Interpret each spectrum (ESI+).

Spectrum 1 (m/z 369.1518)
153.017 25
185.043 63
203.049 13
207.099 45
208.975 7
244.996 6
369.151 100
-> Neutral losses: C6H10O5 to 207.099. No confident formula. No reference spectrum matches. RT 2.9 min.

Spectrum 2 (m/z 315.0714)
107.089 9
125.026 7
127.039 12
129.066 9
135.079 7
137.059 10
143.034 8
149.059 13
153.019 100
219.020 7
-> Neutral losses: C6H10O5 to 153.019. By mass alone: 143.034 C6H7O4+, 129.066 C5H9N2O2+, 127.039 C6H7O3+. No confident formula. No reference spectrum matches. RT 3.2 min.

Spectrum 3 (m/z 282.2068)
86.098 14
109.101 13 C8H13+
110.096 21 C7H12N+
136.113 52
178.158 27
182.118 73 C10H16NO2+
224.165 91 C13H22NO2+ loss of C3H6O
225.169 14
236.201 47 C15H26NO+ loss of CH2O2
282.206 100 precursor
-> C16H28NO3+; most likely C16H27NO3 as [M+H]+. No structure assigned. RT 3.3 min.

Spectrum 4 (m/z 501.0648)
153.018 100 C7H5O4+
171.026 9 C5H8NaO5+
303.051 19 C15H11O7+
315.069 17
325.031 44 C15H10NaO7+
326.040 8
340.995 10
347.094 17
349.109 13
499.215 51
-> [M+Na]+ of C21H18O13; a weak lead is Quercetin-3-O-glucuronide, O=C(O)C1OC(Oc2c(-c3ccc(O)c(O)c3)oc3cc(O)cc(O)c3c2=O)C(O)C(O)C1O or something close to it. A better scan would help confirm this. RT 3.5 min.
Possible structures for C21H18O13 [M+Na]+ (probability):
Quercetin-3-O-glucuronide, O=C(O)C1OC(Oc2c(-c3ccc(O)c(O)c3)oc3cc(O)cc(O)c3c2=O)C(O)C(O)C1O: 27%
Hypolaetin 8-glucuronide, O=C(O)C1OC(Oc2c(O)cc(O)c3c(=O)cc(-c4ccc(O)c(O)c4)oc23)C(O)C(O)C1O: 6%
O=C(O)C1OC(Oc2cc3oc(-c4ccc(O)c(O)c4)cc(=O)c3c(O)c2O)C(O)C(O)C1O: 5%
something else: 62%

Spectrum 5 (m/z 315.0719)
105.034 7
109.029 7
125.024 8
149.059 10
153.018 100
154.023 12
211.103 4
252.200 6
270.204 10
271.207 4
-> Neutral losses: C6H10O5 to 153.018. By mass alone: 125.024 C6H5O3+. No confident formula. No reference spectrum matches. RT 3.5 min.

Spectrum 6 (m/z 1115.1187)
153.019 100 C7H5O4+
305.027 23 C12H10NaO8+
471.057 63 C22H15O12+
623.066 27
793.086 86
794.093 32 C34H27NaO21+•
945.096 93
946.098 45
947.105 17
1115.118 28 precursor
-> [M+Na]+ of C48H36O30; a weak lead is O=C(OCC1OC(OC(=O)c2cc(O)c(O)c(OC(=O)c3cc(O)c(O)c(O)c3)c2)C(OC(=O)c2cc(O)c(O)c(O)c2)C(OC(=O)c2cc(O)c(O)c(O)c2)C1OC(=O)c1cc(O)c(O)c(O)c1)c1cc(O)c(O)c(O)c1 or something close to it. RT 3.7 min.

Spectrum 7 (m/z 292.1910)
84.961 15
109.052 31 C6H7NO+•
122.060 66 C7H8NO+
166.052 14
167.058 17 C8H9NO3+•
178.121 100
223.120 46 C12H17NO3+•
224.126 13
236.129 14 C13H18NO3+ loss of C4H8
292.191 77 precursor
-> C17H26NO3+; most likely C17H25NO3 as [M+H]+. No structure assigned. RT 4.5 min.

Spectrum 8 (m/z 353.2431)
110.095 7
122.098 5
136.112 21 C9H14N+
178.159 100 C12H20N+
179.162 17
182.117 5 C10H16NO2+
253.155 5 C13H21N2O3+
295.202 69 C16H27N2O3+ loss of C3H6O
296.205 8
353.239 33
-> Best ion formula, uncertain: C19H33N2O4+. RT 4.8 min.

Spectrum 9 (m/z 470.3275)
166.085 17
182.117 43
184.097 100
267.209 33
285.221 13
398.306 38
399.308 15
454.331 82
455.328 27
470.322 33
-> No confident formula. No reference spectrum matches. RT 4.8 min.

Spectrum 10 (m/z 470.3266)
122.096 2
166.086 7 C9H12NO2+
182.118 3 C10H16NO2+
184.097 51 C9H14NO3+
185.100 6
396.289 12 C26H38NO2+ loss of C3H6O2
397.293 4
452.319 4
454.333 2
470.326 100 precursor
-> Best ion formula, uncertain: C29H44NO4+. RT 4.9 min.

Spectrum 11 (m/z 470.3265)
110.061 3 C6H8NO+
166.086 4 C9H12NO2+
184.097 69 C9H14NO3+
185.101 6
196.133 4 C11H18NO2+
396.290 6 C26H38NO2+ loss of C3H6O2
397.295 4
452.319 4
453.319 3
470.326 100 precursor
-> Best ion formula, uncertain: C29H44NO4+. RT 4.9 min.

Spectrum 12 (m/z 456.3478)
122.097 4 C8H12N+
150.092 10 C9H12NO+
168.102 76 C9H14NO2+
169.104 7
438.336 3 C29H44NO2+ loss of H2O
456.347 100 precursor
-> Best ion formula, uncertain: C29H46NO3+. RT 4.9 min.

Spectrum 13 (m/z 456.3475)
94.066 4 C6H8N+
122.097 5 C8H12N+
150.090 12
168.102 86 C9H14NO2+
169.106 10
438.336 3
456.347 100 precursor
-> Best ion formula, uncertain: C29H46NO3+. RT 4.9 min.

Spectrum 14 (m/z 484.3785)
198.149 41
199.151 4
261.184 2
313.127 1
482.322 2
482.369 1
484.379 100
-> Tentative formulas, best first: C31H50NO3+ 0.64. Top candidate: [M+H]+ of C31H49NO3. If C31H50NO3+: assigned ions: 261.184 C17H25O2+, 198.149 C11H20NO2+. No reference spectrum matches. RT 5.0 min.

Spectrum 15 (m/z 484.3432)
198.149 10 C11H20NO2+
392.296 5 C27H38NO+ loss of C3H8O3
410.306 11 C27H40NO2+ loss of C3H6O2
411.308 4
466.333 11 C30H44NO3+ loss of H2O
467.338 5
468.349 13
469.353 4
482.327 13
484.343 100 precursor
-> Best ion formula, uncertain: C30H46NO4+. A better scan would help confirm this. RT 5.0 min.

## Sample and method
Sample origin: Acinonyx jubatus
Mass spectrometer: maXis
Data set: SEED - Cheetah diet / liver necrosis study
Keywords: cheetah, liver, diet, food, fecal
